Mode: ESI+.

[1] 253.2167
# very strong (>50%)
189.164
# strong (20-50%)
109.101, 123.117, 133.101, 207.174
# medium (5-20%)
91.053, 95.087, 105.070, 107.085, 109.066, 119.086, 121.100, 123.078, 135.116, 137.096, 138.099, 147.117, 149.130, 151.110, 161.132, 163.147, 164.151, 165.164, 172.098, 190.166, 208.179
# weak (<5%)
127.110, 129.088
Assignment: Likely formula C16H28O2 ([M+H]+, ion C16H29O2+). Observed at 472 s.
Fragment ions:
91.053 C7H7+
105.070 C8H9+
107.085 C8H11+
109.101 C8H13+
119.086 C9H11+
121.100 C9H13+
123.117 C9H15+
133.101 C10H13+
135.116 C10H15+
137.096 C9H13O+
163.147 C12H19+ (C4H10O2 lost)
165.164 C12H21+ (C4H8O2 lost)
189.164 C14H21+ (C2H8O2 lost)
207.174 C14H23O+ (C2H6O lost)

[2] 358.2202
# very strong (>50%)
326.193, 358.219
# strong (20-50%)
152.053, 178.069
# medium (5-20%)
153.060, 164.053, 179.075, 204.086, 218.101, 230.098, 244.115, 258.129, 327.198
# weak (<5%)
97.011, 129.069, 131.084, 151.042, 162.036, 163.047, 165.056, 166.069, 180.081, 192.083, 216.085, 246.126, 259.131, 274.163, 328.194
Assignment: Likely formula C22H31NOS ([M+H]+, ion C22H32NOS+). Observed at 516 s.
Ranked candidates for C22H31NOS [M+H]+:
C=CCC(CCC=CC=CCCC=Cc1csc(C2CC2C)n1)OC (in silico) 0.11
C=CCC(O)CCC(C)=CC=CCCC=Cc1csc(C2CC2C)n1 0.10
not listed 0.79
Fragment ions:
97.011 C5H5S+
131.084 C10H11+
152.053 C8H10NS+
153.060 C8H11NS+•
162.036 C9H8NS+
164.053 C9H10NS+
166.069 C9H12NS+
178.069 C10H12NS+
192.083 C11H14NS+
216.085 C13H14NS+
244.115 C15H18NS+
274.163 C17H24NS+ (C5H8O lost)
326.193 C21H28NS+ (CH4O lost)
358.219 C22H32NOS+ (precursor)

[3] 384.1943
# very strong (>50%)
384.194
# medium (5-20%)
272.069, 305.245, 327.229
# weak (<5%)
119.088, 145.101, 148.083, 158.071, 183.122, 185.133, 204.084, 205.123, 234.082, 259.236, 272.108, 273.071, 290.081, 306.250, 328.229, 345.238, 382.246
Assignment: [M+Na]+ of C24H27NO2; a weak lead is Octocrylene, CCCCC(CC)COC(=O)C(C#N)=C(c1ccccc1)c1ccccc1 or something close to it. Observed at 485 s.

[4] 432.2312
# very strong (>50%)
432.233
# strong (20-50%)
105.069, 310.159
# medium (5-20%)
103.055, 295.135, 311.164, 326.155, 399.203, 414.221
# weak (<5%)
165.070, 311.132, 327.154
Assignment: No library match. Candidate ion formulas, none certain: C23H34N3O3S+ (score 0.36, explains 92%). Neutral losses: H2O to 414.221. Small ions: 105.069 C8H9+, 103.055 C8H7+. Observed at 465 s.

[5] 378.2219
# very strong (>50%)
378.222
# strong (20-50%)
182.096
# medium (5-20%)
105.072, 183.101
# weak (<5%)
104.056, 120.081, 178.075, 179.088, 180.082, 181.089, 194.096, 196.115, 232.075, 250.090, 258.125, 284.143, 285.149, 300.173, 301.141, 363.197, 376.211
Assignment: [M+H]+ of C28H27N; best candidate, uncertain: 4-(1-phenylethyl)-N-[4-(1-phenylethyl)phenyl]aniline, CC(c1ccccc1)c1ccc(Nc2ccc(C(C)c3ccccc3)cc2)cc1. A better scan would help confirm this. Observed at 519 s.
Ranked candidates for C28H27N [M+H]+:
4-(1-phenylethyl)-N-[4-(1-phenylethyl)phenyl]aniline, CC(c1ccccc1)c1ccc(Nc2ccc(C(C)c3ccccc3)cc2)cc1 0.60
not listed 0.40
Fragment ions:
120.081 C8H10N+
180.082 C13H10N+
182.096 C13H12N+
194.096 C14H12N+
284.143 C21H18N+ (C7H10 lost)
300.173 C22H22N+ (C6H6 lost)
378.222 C28H28N+ (precursor)

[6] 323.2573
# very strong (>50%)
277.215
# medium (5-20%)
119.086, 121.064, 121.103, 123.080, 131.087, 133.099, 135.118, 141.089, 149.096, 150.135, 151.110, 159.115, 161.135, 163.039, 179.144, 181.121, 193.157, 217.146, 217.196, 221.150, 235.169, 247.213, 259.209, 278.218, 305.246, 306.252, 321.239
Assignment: Likely formula C20H34O3 ([M+H]+, ion C20H35O3+). Observed at 478 s.
Fragment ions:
119.086 C9H11+
123.080 C8H11O+
135.118 C10H15+
149.096 C10H13O+
179.144 C12H19O+
181.121 C11H17O2+
217.196 C16H25+
235.169 C15H23O2+ (C5H12O lost)
277.215 C18H29O2+ (C2H6O lost)
305.246 C20H33O2+ (H2O lost)

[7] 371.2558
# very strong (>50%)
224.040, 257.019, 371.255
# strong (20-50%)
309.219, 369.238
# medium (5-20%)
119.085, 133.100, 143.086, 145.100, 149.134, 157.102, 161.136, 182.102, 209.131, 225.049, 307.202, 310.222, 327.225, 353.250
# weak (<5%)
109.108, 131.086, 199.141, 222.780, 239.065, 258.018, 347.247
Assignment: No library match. No formula scored well. Small ions: 157.102 C12H13+, 143.086 C11H11+, 119.085 C9H11+. Observed at 471 s.

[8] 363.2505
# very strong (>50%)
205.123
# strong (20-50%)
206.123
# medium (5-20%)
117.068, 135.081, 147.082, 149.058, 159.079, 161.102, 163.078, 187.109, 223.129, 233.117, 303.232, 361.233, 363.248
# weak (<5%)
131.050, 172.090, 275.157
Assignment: Ion formula probably C20H36NaO4+. A better scan would help confirm this. Some main peaks are unassigned, so the spectrum may be mixed. Observed at 478 s.

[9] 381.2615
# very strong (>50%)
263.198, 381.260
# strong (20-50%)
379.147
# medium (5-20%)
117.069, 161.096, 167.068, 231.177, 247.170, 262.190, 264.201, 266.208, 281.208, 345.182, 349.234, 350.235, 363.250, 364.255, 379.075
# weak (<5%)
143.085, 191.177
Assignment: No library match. Candidate ion formulas, none certain: C20H38NaO5+ (score 0.10, explains 57%). Neutral losses: H2O to 363.250, CH4O to 349.234. Observed at 455 s.

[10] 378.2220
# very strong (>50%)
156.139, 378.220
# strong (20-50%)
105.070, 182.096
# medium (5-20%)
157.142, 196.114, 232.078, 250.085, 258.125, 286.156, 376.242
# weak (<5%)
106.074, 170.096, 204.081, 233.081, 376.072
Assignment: Ion formula C28H28N+; adduct and structure open. A better scan would help confirm this. Some main peaks are unassigned, so the spectrum may be mixed. Observed at 506 s.

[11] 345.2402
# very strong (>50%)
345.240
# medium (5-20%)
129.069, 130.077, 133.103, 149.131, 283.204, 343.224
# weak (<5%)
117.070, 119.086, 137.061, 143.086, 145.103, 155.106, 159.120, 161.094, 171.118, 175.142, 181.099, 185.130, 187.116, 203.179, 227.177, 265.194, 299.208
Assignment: Ion formula probably C20H34NaO3+. Observed at 478 s.
Fragment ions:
117.070 C9H9+
119.086 C9H11+
129.069 C10H9+
130.077 C10H10+•
143.086 C11H11+
155.106 C9H15O2+
161.094 C9H14NaO+
203.179 C15H23+
345.240 C20H34NaO3+ (precursor)

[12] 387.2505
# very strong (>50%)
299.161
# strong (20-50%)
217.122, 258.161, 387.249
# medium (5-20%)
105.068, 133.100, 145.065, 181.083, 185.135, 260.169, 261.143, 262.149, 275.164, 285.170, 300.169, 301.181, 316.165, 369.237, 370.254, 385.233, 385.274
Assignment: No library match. Candidate ion formulas, none certain: C19H35N2O6+ (score 0.28, explains 60%); C22H36NaO4+ (score 0.10, explains 60%). Observed at 464 s.

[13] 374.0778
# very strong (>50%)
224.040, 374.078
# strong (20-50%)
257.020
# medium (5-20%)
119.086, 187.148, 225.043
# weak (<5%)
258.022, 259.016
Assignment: Likely formula C21H15N3S2 ([M+H]+, ion C21H16N3S2+). Observed at 454 s.
Fragment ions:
224.040 C13H8N2S+•
257.020 C13H9N2S2+
374.078 C21H16N3S2+ (precursor)

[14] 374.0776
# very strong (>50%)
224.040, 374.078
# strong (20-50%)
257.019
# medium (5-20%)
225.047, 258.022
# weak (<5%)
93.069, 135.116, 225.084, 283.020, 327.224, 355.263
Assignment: Likely formula C21H15N3S2 ([M+H]+, ion C21H16N3S2+). Observed at 490 s.
Fragment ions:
93.069 C7H9+
224.040 C13H8N2S+•
225.047 C13H9N2S+
257.019 C13H9N2S2+
374.078 C21H16N3S2+ (precursor)

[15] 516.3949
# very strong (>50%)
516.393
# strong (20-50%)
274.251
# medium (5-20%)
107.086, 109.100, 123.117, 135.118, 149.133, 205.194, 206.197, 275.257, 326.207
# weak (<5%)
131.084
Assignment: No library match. No formula scored well. Small ions: 149.133 C11H17+, 123.117 C9H15+, 107.086 C8H11+. Observed at 445 s.

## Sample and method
Species: Cyanobacteria
Acquired on: maXis
Dataset: Cyanobacteria Plate 32 33 34
Keywords: cyanobacterial extracts
